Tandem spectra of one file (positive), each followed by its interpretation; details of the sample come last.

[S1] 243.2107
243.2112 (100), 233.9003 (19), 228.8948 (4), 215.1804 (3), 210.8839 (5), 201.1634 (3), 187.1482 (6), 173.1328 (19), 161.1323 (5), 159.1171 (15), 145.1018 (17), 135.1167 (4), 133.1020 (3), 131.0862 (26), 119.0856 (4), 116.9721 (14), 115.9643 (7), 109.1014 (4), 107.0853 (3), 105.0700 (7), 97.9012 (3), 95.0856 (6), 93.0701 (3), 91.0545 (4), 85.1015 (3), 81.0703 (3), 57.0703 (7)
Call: Best ion formula, uncertain: C18H27+. Possibly formed in the source. Observed at 438 s.
Peaks: m/z 57.0703 C4H9+ loss of C14H18; m/z 81.0703 C6H9+ loss of C12H18; m/z 85.1015 C6H13+ loss of C12H14; m/z 91.0545 C7H7+ loss of C11H20; m/z 93.0701 C7H9+ loss of C11H18; m/z 95.0856 C7H11+ loss of C11H16; m/z 105.0700 C8H9+ loss of C10H18; m/z 107.0853 C8H11+ loss of C10H16; m/z 109.1014 C8H13+ loss of C10H14; m/z 119.0856 C9H11+ loss of C9H16; m/z 131.0862 C10H11+ loss of C8H16; m/z 133.1020 C10H13+ loss of C8H14; m/z 135.1167 C10H15+ loss of C8H12; m/z 145.1018 C11H13+ loss of C7H14; m/z 159.1171 C12H15+ loss of C6H12; m/z 161.1323 C12H17+ loss of C6H10; m/z 173.1328 C13H17+ loss of C5H10; m/z 187.1482 C14H19+ loss of C4H8; m/z 201.1634 C15H21+ loss of C3H6; m/z 215.1804 C16H23+ loss of C2H4; m/z 243.2112 C18H27+ precursor

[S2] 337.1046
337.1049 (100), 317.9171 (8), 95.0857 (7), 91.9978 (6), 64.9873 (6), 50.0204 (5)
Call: Best ion formula, uncertain: C18H18NaO5+. Observed at 431 s.

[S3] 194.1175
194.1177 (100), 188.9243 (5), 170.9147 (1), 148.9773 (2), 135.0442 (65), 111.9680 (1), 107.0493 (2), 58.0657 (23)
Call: Tentatively (4-carboxyphenyl)methyl-trimethylazanium, C[N+](C)(C)Cc1ccc(C(=O)O)cc1 (C11H16NO2, [M]+). Observed at 430 s.
Peaks: m/z 58.0657 C3H8N+ loss of C8H8O2; m/z 135.0442 C8H7O2+ loss of C3H9N; m/z 194.1177 C11H16NO2+ precursor
Possible structures for C11H16NO2 [M]+ (probability): (4-carboxyphenyl)methyl-trimethylazanium, C[N+](C)(C)Cc1ccc(C(=O)O)cc1 0.57; (3-carboxyphenyl)methyl-trimethylazanium, C[N+](C)(C)Cc1cccc(C(=O)O)c1 0.06; other 0.37

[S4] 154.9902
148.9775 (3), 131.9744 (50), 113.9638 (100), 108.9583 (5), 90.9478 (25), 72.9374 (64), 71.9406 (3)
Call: Likely inorganic or metal-containing ion. Observed at 434 s.

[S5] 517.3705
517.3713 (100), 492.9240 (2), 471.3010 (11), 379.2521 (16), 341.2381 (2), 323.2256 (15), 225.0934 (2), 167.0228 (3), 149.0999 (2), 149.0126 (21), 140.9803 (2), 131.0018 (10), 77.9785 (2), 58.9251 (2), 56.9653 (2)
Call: Composition C26H54NaO8+; not identified further. Another ion of the same compound would help confirm this. Observed at 418 s.

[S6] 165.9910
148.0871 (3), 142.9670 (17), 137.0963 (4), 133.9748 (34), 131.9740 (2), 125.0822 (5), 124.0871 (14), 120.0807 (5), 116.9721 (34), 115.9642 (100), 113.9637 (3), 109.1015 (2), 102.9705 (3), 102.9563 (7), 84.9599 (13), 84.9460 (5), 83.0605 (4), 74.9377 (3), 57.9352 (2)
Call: Likely inorganic or metal-containing ion. Observed at 425 s.

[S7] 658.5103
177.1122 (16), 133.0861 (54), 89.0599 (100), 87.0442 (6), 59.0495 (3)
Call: C33H72NO11+; most likely C33H68O11 as [M+NH4]+. No structure assigned. Observed at 435 s.
Peaks: m/z 87.0442 C4H7O2+; m/z 89.0599 C4H9O2+; m/z 133.0861 C6H13O3+; m/z 177.1122 C8H17O4+
Possible structures for C33H68O11 [M+NH4]+ (probability): C13-Alcohol-10-ethoxylate, CCCCCCCCCCCCCOCCOCCOCCOCCOCCOCCOCCOCCOCCOCCO 0.23; CCCCCCCCCCCC(C)OCCOCCOCCOCCOCCOCCOCCOCCOCCOCCO 0.20; CC(C)CCCCCCCCCCOCCOCCOCCOCCOCCOCCOCCOCCOCCOCCO 0.05; other 0.52

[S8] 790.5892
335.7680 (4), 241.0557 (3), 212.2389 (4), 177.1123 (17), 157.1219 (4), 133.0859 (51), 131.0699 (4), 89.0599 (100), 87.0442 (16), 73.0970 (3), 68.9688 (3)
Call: Best ion formula, uncertain: C39H84NO14+. Observed at 432 s.
Peaks: m/z 87.0442 C4H7O2+; m/z 89.0599 C4H9O2+; m/z 131.0699 C6H11O3+; m/z 133.0859 C6H13O3+; m/z 177.1123 C8H17O4+
Possible structures for C39H80O14 [M+NH4]+ (probability): CCCCCCCCCCCCCOCCOCCOCCOCCOCCOCCOCCOCCOCCOCCOCCOCCOCCO 0.47; other 0.53

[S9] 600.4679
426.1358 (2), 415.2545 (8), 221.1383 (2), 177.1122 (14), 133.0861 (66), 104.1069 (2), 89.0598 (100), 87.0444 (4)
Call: Likely Polidocanol, CCCCCCCCCCCCOCCOCCOCCOCCOCCOCCOCCOCCOCCO or a close isomer (C30H62O10, [M+NH4]+). Class: Organooxygen compounds. Observed at 415 s.
Peaks: m/z 89.0598 C4H9O2+; m/z 133.0861 C6H13O3+; m/z 177.1122 C8H17O4+; m/z 415.2545 C18H39O10+ loss of C12H27N
Possible structures for C30H62O10 [M+NH4]+ (probability): Polidocanol, CCCCCCCCCCCCOCCOCCOCCOCCOCCOCCOCCOCCOCCO 0.85; other 0.15

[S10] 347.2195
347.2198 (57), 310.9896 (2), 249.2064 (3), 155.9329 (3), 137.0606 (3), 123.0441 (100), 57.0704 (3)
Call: Best ion formula, uncertain: C19H32NaO4+. Another ion of the same compound would help confirm this. Observed at 425 s.
Peaks: m/z 123.0441 C7H7O2+; m/z 347.2198 C19H32NaO4+ precursor

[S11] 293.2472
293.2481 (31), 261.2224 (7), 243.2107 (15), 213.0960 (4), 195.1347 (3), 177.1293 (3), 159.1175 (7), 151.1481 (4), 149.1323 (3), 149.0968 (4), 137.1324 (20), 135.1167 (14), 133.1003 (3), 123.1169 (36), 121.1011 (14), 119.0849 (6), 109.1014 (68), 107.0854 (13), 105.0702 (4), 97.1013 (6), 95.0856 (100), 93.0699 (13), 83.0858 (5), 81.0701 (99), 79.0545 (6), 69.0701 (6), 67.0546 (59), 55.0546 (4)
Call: A weak lead: FA 18:3 methyl ester, C19H32O2, [M+H]+. Observed at 427 s.
Peaks: m/z 67.0546 C5H7+; m/z 69.0701 C5H9+; m/z 79.0545 C6H7+; m/z 81.0701 C6H9+; m/z 83.0858 C6H11+; m/z 93.0699 C7H9+; m/z 95.0856 C7H11+ loss of C12H22O2; m/z 97.1013 C7H13+ loss of C12H20O2; m/z 107.0854 C8H11+ loss of C11H22O2; m/z 109.1014 C8H13+ loss of C11H20O2; m/z 119.0849 C9H11+ loss of C10H22O2; m/z 121.1011 C9H13+ loss of C10H20O2; m/z 123.1169 C9H15+ loss of C10H18O2; m/z 135.1167 C10H15+ loss of C9H18O2; m/z 137.1324 C10H17+ loss of C9H16O2; m/z 149.0968 C10H13O+ loss of C9H20O; m/z 151.1481 C11H19+ loss of C8H14O2; m/z 159.1175 C12H15+ loss of C7H18O2; m/z 243.2107 C18H27+ loss of CH6O2; m/z 261.2224 C18H29O+ loss of CH4O; m/z 293.2481 C19H33O2+ precursor

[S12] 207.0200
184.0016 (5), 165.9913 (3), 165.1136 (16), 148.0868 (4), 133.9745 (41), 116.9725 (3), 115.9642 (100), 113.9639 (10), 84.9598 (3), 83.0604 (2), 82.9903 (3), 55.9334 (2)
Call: Likely inorganic or metal-containing ion. This scan alone may not settle the call. Observed at 424 s.

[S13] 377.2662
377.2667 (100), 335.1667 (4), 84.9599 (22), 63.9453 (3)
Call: Composition C21H38NaO4+; not identified further. Another ion of the same compound would help confirm this. Observed at 439 s.

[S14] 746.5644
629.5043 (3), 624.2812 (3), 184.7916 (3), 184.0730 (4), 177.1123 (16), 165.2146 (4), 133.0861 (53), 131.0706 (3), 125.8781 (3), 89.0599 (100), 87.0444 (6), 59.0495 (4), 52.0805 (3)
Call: C37H80NO13+; most likely C37H76O13 as [M+NH4]+. No structure assigned. Class: Organooxygen compounds. Observed at 432 s.
Peaks: m/z 87.0444 C4H7O2+; m/z 89.0599 C4H9O2+; m/z 133.0861 C6H13O3+; m/z 177.1123 C8H17O4+
Possible structures for C37H76O13 [M+NH4]+ (probability): CCCCCCCCCCCCCOCCOCCOCCOCCOCCOCCOCCOCCOCCOCCOCCOCCO 0.46; CC(C)CCCCCCCCCCOCCOCCOCCOCCOCCOCCOCCOCCOCCOCCOCCOCCO 0.04; other 0.50

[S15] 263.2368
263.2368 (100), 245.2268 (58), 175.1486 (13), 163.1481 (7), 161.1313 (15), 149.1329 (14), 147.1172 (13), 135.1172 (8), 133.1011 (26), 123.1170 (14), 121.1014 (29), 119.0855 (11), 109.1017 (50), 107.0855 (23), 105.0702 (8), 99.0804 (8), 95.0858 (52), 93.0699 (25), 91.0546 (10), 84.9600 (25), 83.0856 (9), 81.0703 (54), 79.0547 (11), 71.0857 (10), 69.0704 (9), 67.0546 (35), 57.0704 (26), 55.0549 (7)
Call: Composition C18H31O+; not identified further. Observed at 428 s.
Peaks: m/z 55.0549 C4H7+; m/z 57.0704 C4H9+; m/z 67.0546 C5H7+ loss of C13H24O; m/z 69.0704 C5H9+ loss of C13H22O; m/z 71.0857 C5H11+ loss of C13H20O; m/z 79.0547 C6H7+ loss of C12H24O; m/z 81.0703 C6H9+ loss of C12H22O; m/z 83.0856 C6H11+ loss of C12H20O; m/z 91.0546 C7H7+ loss of C11H24O; m/z 93.0699 C7H9+ loss of C11H22O; m/z 95.0858 C7H11+ loss of C11H20O; m/z 99.0804 C6H11O+ loss of C12H20; m/z 105.0702 C8H9+ loss of C10H22O; m/z 107.0855 C8H11+ loss of C10H20O; m/z 109.1017 C8H13+ loss of C10H18O; m/z 119.0855 C9H11+ loss of C9H20O; m/z 121.1014 C9H13+ loss of C9H18O; m/z 123.1170 C9H15+ loss of C9H16O; m/z 133.1011 C10H13+ loss of C8H18O; m/z 135.1172 C10H15+ loss of C8H16O; m/z 147.1172 C11H15+ loss of C7H16O; m/z 149.1329 C11H17+ loss of C7H14O; m/z 163.1481 C12H19+ loss of C6H12O; m/z 175.1486 C13H19+ loss of C5H12O; m/z 245.2268 C18H29+ loss of H2O; m/z 263.2368 C18H31O+ precursor

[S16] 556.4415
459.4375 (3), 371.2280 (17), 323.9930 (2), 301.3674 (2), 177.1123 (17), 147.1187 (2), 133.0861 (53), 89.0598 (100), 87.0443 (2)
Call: Likely Octaethylene glycol monododecyl ether, CCCCCCCCCCCCOCCOCCOCCOCCOCCOCCOCCOCCO or a close isomer (C28H58O9, [M+NH4]+). Observed at 418 s.
Peaks: m/z 89.0598 C4H9O2+; m/z 133.0861 C6H13O3+; m/z 177.1123 C8H17O4+; m/z 371.2280 C16H35O9+ loss of C12H27N
Possible structures for C28H58O9 [M+NH4]+ (probability): Octaethylene glycol monododecyl ether, CCCCCCCCCCCCOCCOCCOCCOCCOCCOCCOCCOCCO 0.75; other 0.25

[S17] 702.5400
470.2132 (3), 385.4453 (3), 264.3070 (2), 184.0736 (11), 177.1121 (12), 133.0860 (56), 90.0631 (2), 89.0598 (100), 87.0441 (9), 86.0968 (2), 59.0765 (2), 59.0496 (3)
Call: Best ion formula, uncertain: C35H76NO12+. Observed at 434 s.
Peaks: m/z 87.0441 C4H7O2+; m/z 89.0598 C4H9O2+; m/z 133.0860 C6H13O3+; m/z 177.1121 C8H17O4+; m/z 184.0736 C9H12O4+•
Possible structures for C35H72O12 [M+NH4]+ (probability): CCCCCCCCCCCCCOCCOCCOCCOCCOCCOCCOCCOCCOCCOCCOCCO 0.41; other 0.59

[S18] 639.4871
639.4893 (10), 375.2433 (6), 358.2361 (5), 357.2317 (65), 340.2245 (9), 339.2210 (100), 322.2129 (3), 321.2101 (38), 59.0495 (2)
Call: Candidate ion formulas, none certain: C34H73O6P2+ (97% of fragment height). Observed at 417 s.

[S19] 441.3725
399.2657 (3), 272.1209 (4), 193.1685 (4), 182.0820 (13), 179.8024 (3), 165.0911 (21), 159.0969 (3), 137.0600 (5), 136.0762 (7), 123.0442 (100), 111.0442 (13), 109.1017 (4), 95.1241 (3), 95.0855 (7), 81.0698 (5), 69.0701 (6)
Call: Best ion formula, uncertain: C30H49O2+. Observed at 427 s.
Peaks: m/z 69.0701 C5H9+; m/z 81.0698 C6H9+; m/z 95.0855 C7H11+; m/z 109.1017 C8H13+; m/z 111.0442 C6H7O2+; m/z 123.0442 C7H7O2+; m/z 137.0600 C8H9O2+; m/z 165.0911 C10H13O2+

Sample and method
Organism or sample type: Mus musculus
Instrument: Q Exactive
Sample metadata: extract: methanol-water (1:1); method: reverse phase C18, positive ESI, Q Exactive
Title: ABX 3D Mouse Plates 1-16
